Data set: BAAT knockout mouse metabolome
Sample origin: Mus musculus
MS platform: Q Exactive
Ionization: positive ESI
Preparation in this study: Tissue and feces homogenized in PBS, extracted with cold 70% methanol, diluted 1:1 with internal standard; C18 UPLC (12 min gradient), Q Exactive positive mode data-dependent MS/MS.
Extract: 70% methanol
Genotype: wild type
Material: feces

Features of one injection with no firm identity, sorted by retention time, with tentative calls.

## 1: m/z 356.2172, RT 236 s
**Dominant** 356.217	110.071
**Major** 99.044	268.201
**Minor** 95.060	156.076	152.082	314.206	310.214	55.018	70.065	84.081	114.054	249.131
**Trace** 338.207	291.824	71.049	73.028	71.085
Tentatively N(alpha)-acetyl-N(tele)-(1,4-dihydroxynonan-3-yl)-histidine, CCCCCC(O)C(CCO)n1cnc(CC(NC(C)=O)C(=O)O)c1 (C17H29N3O5, [M+H]+).
Peak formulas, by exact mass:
- 55.018 C3H3O+
- 70.065 C4H8N+
- 71.049 C4H7O+
- 71.085 C5H11+
- 73.028 C3H5O2+
- 84.081 C5H10N+
- 95.060 C5H7N2+
- 99.044 C5H7O2+
- 110.071 C5H8N3+
- 114.054 C5H8NO2+
- 152.082 C7H10N3O+
- 156.076 C6H10N3O2+
- 268.201 C14H26N3O2+ (C3H4O3 lost)
- 314.206 C15H28N3O4+ (C2H2O lost)
- 338.207 C17H28N3O4+ (H2O lost)
- 356.217 C17H30N3O5+ precursor
Candidates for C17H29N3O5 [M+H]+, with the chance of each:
- N(alpha)-acetyl-N(tele)-(1,4-dihydroxynonan-3-yl)-histidine, CCCCCC(O)C(CCO)n1cnc(CC(NC(C)=O)C(=O)O)c1 0.65
- none of these 0.35

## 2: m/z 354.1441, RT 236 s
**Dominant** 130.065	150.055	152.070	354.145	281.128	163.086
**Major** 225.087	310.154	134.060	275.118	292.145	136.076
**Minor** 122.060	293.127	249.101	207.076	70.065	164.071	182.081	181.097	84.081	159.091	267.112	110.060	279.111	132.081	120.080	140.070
C19H20N3O4+; most likely C19H19N3O4 as [M+H]+. No structure assigned.
Peak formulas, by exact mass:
- 70.065 C4H8N+
- 84.081 C5H10N+
- 110.060 C6H8NO+
- 120.080 C8H10N+
- 122.060 C7H8NO+
- 130.065 C9H8N+
- 132.081 C9H10N+
- 134.060 C8H8NO+
- 136.076 C8H10NO+
- 140.070 C7H10NO2+
- 150.055 C8H8NO2+
- 152.070 C8H10NO2+
- 159.091 C10H11N2+ (C9H9NO4 lost)
- 163.086 C9H11N2O+ (C10H9NO3 lost)
- 164.071 C9H10NO2+ (C10H10N2O2 lost)
- 181.097 C9H13N2O2+ (C10H7NO2 lost)
- 182.081 C9H12NO3+ (C10H8N2O lost)
- 207.076 C10H11N2O3+ (C9H9NO lost)
- 225.087 C10H13N2O4+ (C9H7N lost)
- 249.101 C16H13N2O+ (C3H7NO3 lost)
- 267.112 C16H15N2O2+ (C3H5NO2 lost)
- 275.118 C18H15N2O+ (CH5NO3 lost)
- 281.128 C17H17N2O2+ (C2H3NO2 lost)
- 292.145 C18H18N3O+ (CH2O3 lost)
- 293.127 C18H17N2O2+ (CH3NO2 lost)
- 310.154 C18H20N3O2+ (CO2 lost)
- 354.145 C19H20N3O4+ precursor
Candidates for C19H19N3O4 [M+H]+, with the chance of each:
- Cc1ncc(CO)c(C2NC(C(=O)O)Cc3c2[nH]c2ccccc32)c1O 0.46
- Cc1ncc(CO)c(C=NC(Cc2c[nH]c3ccccc23)C(=O)O)c1O 0.09
- O=C(O)C1=CC(=CC=NC(Cc2c[nH]c3ccccc23)C(=O)O)CCN1 0.03
- none of these 0.42

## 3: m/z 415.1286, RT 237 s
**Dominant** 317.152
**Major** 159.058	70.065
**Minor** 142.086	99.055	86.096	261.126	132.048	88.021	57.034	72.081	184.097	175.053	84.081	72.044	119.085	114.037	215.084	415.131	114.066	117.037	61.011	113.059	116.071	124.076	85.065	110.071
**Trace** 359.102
[M+H]+ of C14H27N2O8PS, probably CCC(=O)SCCNC(=O)CCNC(=O)C(O)C(C)(C)COP(=O)(O)O.
Peak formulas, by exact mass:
- 57.034 C3H5O+
- 61.011 C2H5S+
- 70.065 C4H8N+
- 72.044 C3H6NO+
- 72.081 C4H10N+
- 84.081 C5H10N+
- 85.065 C5H9O+
- 86.096 C5H12N+
- 88.021 C3H6NS+
- 99.055 C4H7N2O+
- 113.059 C6H9O2+
- 114.037 C5H8NS+
- 116.071 C5H10NO2+
- 117.037 C5H9OS+ from *CCSC(=O)CC
- 119.085 C9H11+
- 124.076 C7H10NO+
- 132.048 C5H10NOS+ from *NCCSC(=O)CC
- 142.086 C7H12NO2+
- 159.058 C6H11N2OS+
- 184.097 C9H14NO3+
- 215.084 C9H15N2O2S+
- 261.126 C11H21N2O3S+ (C3H7O5P lost)
- 317.152 C14H25N2O4S+ from *CC(C)(C)C(O)C(=O)NCCC(=O)NCCSC(=O)CC
- 415.131 C14H28N2O8PS+ precursor
Candidates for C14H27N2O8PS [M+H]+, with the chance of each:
- CCC(=O)SCCNC(=O)CCNC(=O)C(O)C(C)(C)COP(=O)(O)O 0.76
- none of these 0.24

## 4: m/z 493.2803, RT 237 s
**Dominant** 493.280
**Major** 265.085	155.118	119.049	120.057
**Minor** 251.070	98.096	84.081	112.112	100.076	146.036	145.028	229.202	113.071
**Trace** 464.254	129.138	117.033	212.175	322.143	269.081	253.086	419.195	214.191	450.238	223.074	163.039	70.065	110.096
C28H37N4O4+; most likely C28H36N4O4 as [M+H]+. No structure assigned.
Peak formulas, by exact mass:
- 70.065 C4H8N+
- 84.081 C5H10N+
- 98.096 C6H12N+
- 100.076 C5H10NO+
- 110.096 C7H12N+
- 112.112 C7H14N+
- 113.071 C5H9N2O+
- 117.033 C8H5O+
- 119.049 C8H7O+
- 120.057 C8H8O+•
- 129.138 C7H17N2+
- 145.028 C9H5O2+
- 146.036 C9H6O2+•
- 155.118 C8H15N2O+
- 163.039 C9H7O3+
- 212.175 C11H22N3O+
- 214.191 C11H24N3O+
- 223.074 C15H11O2+
- 229.202 C11H25N4O+
- 251.070 C16H11O3+
- 253.086 C16H13O3+
- 265.085 C17H13O3+
- 269.081 C16H13O4+
- 322.143 C20H20NO3+ (C8H17N3O lost)
- 419.195 C25H27N2O4+ (C3H10N2 lost)
- 450.238 C26H32N3O4+ (C2H5N lost)
- 464.254 C27H34N3O4+ (CH3N lost)
- 493.280 C28H37N4O4+ precursor
Candidates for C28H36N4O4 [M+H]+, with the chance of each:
- O=C1C2c3cc(ccc3OC2c2ccc(O)cc2)C2CC(O)=NCCCN1CCCCNCCCN2 0.24
- O=C1CC2NCCCNCCCCN(CCCN1)C(=O)C=Cc1ccc(O)c(c1)Oc1ccc2cc1 0.20
- O=C1CC2NCCCNCCCCN(CCCN1)C(=O)C1c3c(cccc32)OC1c1ccc(O)cc1 0.06
- O=C1CC2NCCCCNCCCN(CCCN1)C(=O)C1c3cc2ccc3OC1c1ccc(O)cc1 0.03
- none of these 0.47

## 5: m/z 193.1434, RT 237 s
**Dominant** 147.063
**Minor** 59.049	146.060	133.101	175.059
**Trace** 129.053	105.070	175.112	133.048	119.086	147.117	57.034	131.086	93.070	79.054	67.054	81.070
Ion formula probably C9H21O4+. Much of the strong signal is not assigned to this ion.

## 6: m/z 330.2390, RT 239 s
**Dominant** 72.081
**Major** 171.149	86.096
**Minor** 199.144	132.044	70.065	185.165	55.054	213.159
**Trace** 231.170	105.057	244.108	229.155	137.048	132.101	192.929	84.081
C16H32N3O4+; most likely C16H31N3O4 as [M+H]+. No structure assigned.
Peak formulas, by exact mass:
- 55.054 C4H7+
- 70.065 C4H8N+
- 72.081 C4H10N+
- 86.096 C5H12N+
- 132.044 C8H6NO+ (C8H26N2O3 lost)
- 171.149 C9H19N2O+ (C7H13NO3 lost)
- 185.165 C10H21N2O+ (C6H11NO3 lost)
- 199.144 C10H19N2O2+ (C6H13NO2 lost)
- 213.159 C11H21N2O2+ (C5H11NO2 lost)
- 231.170 C11H23N2O3+ (C5H9NO lost)
Candidates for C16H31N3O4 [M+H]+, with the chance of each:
- Val-Val-Leu, CC(C)CC(NC(=O)C(NC(=O)C(N)C(C)C)C(C)C)C(=O)O 0.29
- Val-Val-Ile, CCC(C)C(NC(=O)C(NC(=O)C(N)C(C)C)C(C)C)C(=O)O 0.18
- none of these 0.53

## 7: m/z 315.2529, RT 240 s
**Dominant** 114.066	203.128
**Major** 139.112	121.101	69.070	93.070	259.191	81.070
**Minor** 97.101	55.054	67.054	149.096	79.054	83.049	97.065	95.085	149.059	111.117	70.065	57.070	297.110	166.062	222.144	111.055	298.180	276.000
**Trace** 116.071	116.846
[M+H]+ of C18H34O4, probably Dibutyl sebacate, CCCCOC(=O)CCCCCCCCC(=O)OCCCC. Likely class: Fatty Acyls.
Peak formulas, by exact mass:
- 55.054 C4H7+
- 57.070 C4H9+ from *CCCC
- 67.054 C5H7+
- 69.070 C5H9+
- 79.054 C6H7+
- 81.070 C6H9+
- 83.049 C5H7O+
- 93.070 C7H9+
- 95.085 C7H11+
- 97.065 C6H9O+
- 97.101 C7H13+
- 111.117 C8H15+
- 121.101 C9H13+ (C9H22O4 lost)
- 139.112 C9H15O+ (C9H20O3 lost)
- 149.096 C10H13O+ (C8H22O3 lost)
- 203.128 C10H19O4+ (C8H16 lost)
- 259.191 C14H27O4+ from *OC(=O)CCCCCCCCC(=O)OCCCC
Candidates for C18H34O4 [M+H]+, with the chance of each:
- Dibutyl sebacate, CCCCOC(=O)CCCCCCCCC(=O)OCCCC 0.88
- none of these 0.12

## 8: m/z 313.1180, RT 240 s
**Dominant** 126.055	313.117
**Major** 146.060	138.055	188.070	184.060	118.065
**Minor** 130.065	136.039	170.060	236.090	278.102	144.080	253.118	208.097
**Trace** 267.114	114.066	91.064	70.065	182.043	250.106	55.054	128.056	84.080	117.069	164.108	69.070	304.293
Tentatively Calipyridone C, Cc1cc(O)cc(=O)n1C(Cc1c[nH]c2ccccc12)C(=O)O (C17H16N2O4, [M+H]+).
Peak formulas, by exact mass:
- 118.065 C8H8N+ (C9H9NO4 lost)
- 126.055 C6H8NO2+ (C11H9NO2 lost)
- 130.065 C9H8N+ (C8H9NO4 lost)
- 136.039 C7H6NO2+ (C10H11NO2 lost)
- 138.055 C7H8NO2+ (C10H9NO2 lost)
- 144.080 C10H10N+ (C7H7NO4 lost)
- 146.060 C9H8NO+ (C8H9NO3 lost)
- 170.060 C11H8NO+ (C6H9NO3 lost)
- 184.060 C8H10NO4+ (C9H7N lost)
- 188.070 C11H10NO2+ (C6H7NO2 lost)
- 208.097 C11H14NO3+ (C6H3NO lost)
- 313.117 C17H17N2O4+ precursor
Candidates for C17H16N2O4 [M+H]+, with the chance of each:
- Calipyridone C, Cc1cc(O)cc(=O)n1C(Cc1c[nH]c2ccccc12)C(=O)O 0.52
- none of these 0.48
